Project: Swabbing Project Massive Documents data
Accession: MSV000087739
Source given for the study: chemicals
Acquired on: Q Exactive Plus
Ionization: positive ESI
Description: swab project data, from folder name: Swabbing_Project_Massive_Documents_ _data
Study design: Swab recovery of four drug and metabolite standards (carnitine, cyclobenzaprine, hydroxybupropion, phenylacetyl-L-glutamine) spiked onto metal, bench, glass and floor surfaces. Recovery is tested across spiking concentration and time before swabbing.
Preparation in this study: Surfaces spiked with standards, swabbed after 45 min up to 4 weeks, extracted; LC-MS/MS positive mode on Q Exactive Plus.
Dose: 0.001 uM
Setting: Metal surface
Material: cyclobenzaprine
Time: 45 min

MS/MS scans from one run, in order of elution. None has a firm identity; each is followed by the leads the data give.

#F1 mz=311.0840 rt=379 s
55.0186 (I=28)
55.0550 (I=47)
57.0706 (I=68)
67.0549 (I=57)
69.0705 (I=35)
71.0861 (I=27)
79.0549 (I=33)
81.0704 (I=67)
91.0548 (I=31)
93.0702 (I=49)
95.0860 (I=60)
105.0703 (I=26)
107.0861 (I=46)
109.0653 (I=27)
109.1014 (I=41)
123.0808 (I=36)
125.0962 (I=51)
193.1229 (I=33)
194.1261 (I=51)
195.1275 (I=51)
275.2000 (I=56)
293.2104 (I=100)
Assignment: Low-mass fragments fit 109.1014 C8H13+, 107.0861 C8H11+, 105.0703 C8H9+, 95.0860 C7H11+, 93.0702 C7H9+, 91.0548 C7H7+, 81.0704 C6H9+, 79.0549 C6H7+, 71.0861 C5H11+, 69.0705 C5H9+, 67.0549 C5H7+, 57.0706 C4H9+, 55.0550 C4H7+, 55.0186 C3H3O+. No confident formula. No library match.

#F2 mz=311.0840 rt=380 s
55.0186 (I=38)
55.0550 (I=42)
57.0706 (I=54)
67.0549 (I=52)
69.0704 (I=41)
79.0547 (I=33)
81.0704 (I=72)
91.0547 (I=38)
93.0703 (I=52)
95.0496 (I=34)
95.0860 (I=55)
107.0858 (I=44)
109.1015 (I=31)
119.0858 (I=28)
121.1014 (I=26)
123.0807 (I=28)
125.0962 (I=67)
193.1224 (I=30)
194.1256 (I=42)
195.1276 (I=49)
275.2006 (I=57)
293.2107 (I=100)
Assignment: Low-mass fragments fit 119.0858 C9H11+, 109.1015 C8H13+, 107.0858 C8H11+, 95.0860 C7H11+, 93.0703 C7H9+, 91.0547 C7H7+, 81.0704 C6H9+, 79.0547 C6H7+, 69.0704 C5H9+, 67.0549 C5H7+, 57.0706 C4H9+, 55.0550 C4H7+, 55.0186 C3H3O+. No confident formula. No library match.

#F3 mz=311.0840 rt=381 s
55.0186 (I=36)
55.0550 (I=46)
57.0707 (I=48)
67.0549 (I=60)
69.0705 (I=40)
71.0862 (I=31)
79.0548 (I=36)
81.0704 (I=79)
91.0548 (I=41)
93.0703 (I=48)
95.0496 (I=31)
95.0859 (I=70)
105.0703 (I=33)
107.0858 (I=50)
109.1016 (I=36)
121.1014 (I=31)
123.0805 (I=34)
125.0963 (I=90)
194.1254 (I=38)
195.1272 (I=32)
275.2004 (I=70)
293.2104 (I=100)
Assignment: Low-mass fragments fit 109.1016 C8H13+, 107.0858 C8H11+, 105.0703 C8H9+, 95.0859 C7H11+, 93.0703 C7H9+, 91.0548 C7H7+, 81.0704 C6H9+, 79.0548 C6H7+, 71.0862 C5H11+, 69.0705 C5H9+, 67.0549 C5H7+, 57.0707 C4H9+, 55.0550 C4H7+, 55.0186 C3H3O+. No confident formula. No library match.

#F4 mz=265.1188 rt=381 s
55.0550 (I=44) C4H7+
67.0549 (I=57) C5H7+ (C8H10N2O4 lost)
69.0706 (I=46) C5H9+ (C8H8N2O4 lost)
71.0497 (I=41) C4H7O+ (C9H10N2O3 lost)
79.0549 (I=50) C6H7+ (C7H10N2O4 lost)
81.0704 (I=86) C6H9+ (C7H8N2O4 lost)
83.0498 (I=56) C5H7O+ (C8H10N2O3 lost)
85.0653 (I=46) C5H9O+ (C8H8N2O3 lost)
91.0547 (I=48) C7H7+ (C6H10N2O4 lost)
93.0703 (I=100) C7H9+ (C6H8N2O4 lost)
95.0496 (I=56) C6H7O+ (C7H10N2O3 lost)
95.0859 (I=93) C7H11+ (C6H6N2O4 lost)
99.0446 (I=77) C5H7O2+ (C8H10N2O2 lost)
107.0859 (I=72) C8H11+ (C5H6N2O4 lost)
109.0651 (I=49) C7H9O+ (C6H8N2O3 lost)
119.0859 (I=51) C9H11+ (C4H6N2O4 lost)
121.1015 (I=53) C9H13+ (C4H4N2O4 lost)
123.0805 (I=47) C8H11O+ (C5H6N2O3 lost)
145.1011 (I=45) C11H13+ (C2H4N2O4 lost)
159.1171 (I=46) C12H15+ (CH2N2O4 lost)
247.1326 (I=56)
247.1697 (I=59)
Assignment: Composition C13H17N2O4+; not identified further. This scan alone may not settle the call. Estimated probability 0.94.

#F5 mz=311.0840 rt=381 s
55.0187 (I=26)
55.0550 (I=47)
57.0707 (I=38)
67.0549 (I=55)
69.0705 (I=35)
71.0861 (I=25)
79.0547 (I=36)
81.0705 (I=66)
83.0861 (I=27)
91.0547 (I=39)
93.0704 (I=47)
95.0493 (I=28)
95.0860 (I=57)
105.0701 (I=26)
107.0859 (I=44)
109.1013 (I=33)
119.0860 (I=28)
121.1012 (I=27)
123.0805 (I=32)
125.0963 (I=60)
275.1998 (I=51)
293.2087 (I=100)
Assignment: Low-mass fragments fit 119.0860 C9H11+, 109.1013 C8H13+, 107.0859 C8H11+, 105.0701 C8H9+, 95.0860 C7H11+, 93.0704 C7H9+, 91.0547 C7H7+, 83.0861 C6H11+, 81.0705 C6H9+, 79.0547 C6H7+, 71.0861 C5H11+, 69.0705 C5H9+, 67.0549 C5H7+, 57.0707 C4H9+, 55.0550 C4H7+, 55.0187 C3H3O+. No confident formula. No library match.

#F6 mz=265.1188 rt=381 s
55.0551 (I=37) C4H7+
67.0549 (I=54) C5H7+ (C8H10N2O4 lost)
71.0498 (I=36) C4H7O+ (C9H10N2O3 lost)
81.0705 (I=71) C6H9+ (C7H8N2O4 lost)
83.0497 (I=47) C5H7O+ (C8H10N2O3 lost)
85.0654 (I=36) C5H9O+ (C8H8N2O3 lost)
91.0545 (I=49) C7H7+ (C6H10N2O4 lost)
93.0703 (I=100) C7H9+ (C6H8N2O4 lost)
95.0494 (I=52) C6H7O+ (C7H10N2O3 lost)
95.0860 (I=66) C7H11+ (C6H6N2O4 lost)
99.0445 (I=74) C5H7O2+ (C8H10N2O2 lost)
105.0702 (I=44) C8H9+ (C5H8N2O4 lost)
107.0857 (I=51) C8H11+ (C5H6N2O4 lost)
109.0650 (I=52) C7H9O+ (C6H8N2O3 lost)
119.0857 (I=47) C9H11+ (C4H6N2O4 lost)
121.1013 (I=55) C9H13+ (C4H4N2O4 lost)
123.0809 (I=42) C8H11O+ (C5H6N2O3 lost)
135.0807 (I=48) C9H11O+ (C4H6N2O3 lost)
159.1167 (I=44) C12H15+ (CH2N2O4 lost)
165.0912 (I=36) C10H13O2+ (C3H4N2O2 lost)
205.1224 (I=47)
247.1323 (I=64)
Assignment: Composition C13H17N2O4+; not identified further. This scan alone may not settle the call. Estimated probability 0.94.

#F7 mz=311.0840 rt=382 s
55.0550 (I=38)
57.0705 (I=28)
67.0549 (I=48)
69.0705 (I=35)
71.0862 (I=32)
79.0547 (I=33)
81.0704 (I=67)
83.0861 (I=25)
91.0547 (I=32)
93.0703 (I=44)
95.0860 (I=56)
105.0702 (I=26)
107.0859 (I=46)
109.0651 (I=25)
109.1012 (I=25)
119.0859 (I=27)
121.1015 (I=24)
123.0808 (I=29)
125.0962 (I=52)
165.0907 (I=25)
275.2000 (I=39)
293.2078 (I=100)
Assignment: Low-mass fragments fit 119.0859 C9H11+, 109.1012 C8H13+, 107.0859 C8H11+, 105.0702 C8H9+, 95.0860 C7H11+, 93.0703 C7H9+, 91.0547 C7H7+, 83.0861 C6H11+, 81.0704 C6H9+, 79.0547 C6H7+, 71.0862 C5H11+, 69.0705 C5H9+, 67.0549 C5H7+, 57.0705 C4H9+, 55.0550 C4H7+. No confident formula. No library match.

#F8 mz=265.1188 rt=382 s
67.0549 (I=66) C5H7+ (C8H10N2O4 lost)
71.0862 (I=39) C5H11+ (C8H6N2O4 lost)
81.0704 (I=91) C6H9+ (C7H8N2O4 lost)
83.0497 (I=39) C5H7O+ (C8H10N2O3 lost)
85.0654 (I=50) C5H9O+ (C8H8N2O3 lost)
91.0546 (I=51) C7H7+ (C6H10N2O4 lost)
93.0703 (I=100) C7H9+ (C6H8N2O4 lost)
95.0497 (I=62) C6H7O+ (C7H10N2O3 lost)
95.0860 (I=83) C7H11+ (C6H6N2O4 lost)
99.0445 (I=74) C5H7O2+ (C8H10N2O2 lost)
105.0706 (I=41) C8H9+ (C5H8N2O4 lost)
107.0858 (I=61) C8H11+ (C5H6N2O4 lost)
109.0651 (I=57) C7H9O+ (C6H8N2O3 lost)
119.0860 (I=48) C9H11+ (C4H6N2O4 lost)
121.1018 (I=48) C9H13+ (C4H4N2O4 lost)
135.0805 (I=62) C9H11O+ (C4H6N2O3 lost)
149.0963 (I=40) C10H13O+ (C3H4N2O3 lost)
159.1171 (I=37) C12H15+ (CH2N2O4 lost)
205.1219 (I=49)
207.1015 (I=40) C12H15O3+ (CH2N2O lost)
247.1326 (I=67)
247.1686 (I=39)
Assignment: Composition C13H17N2O4+; not identified further. This scan alone may not settle the call. Estimated probability 0.94.
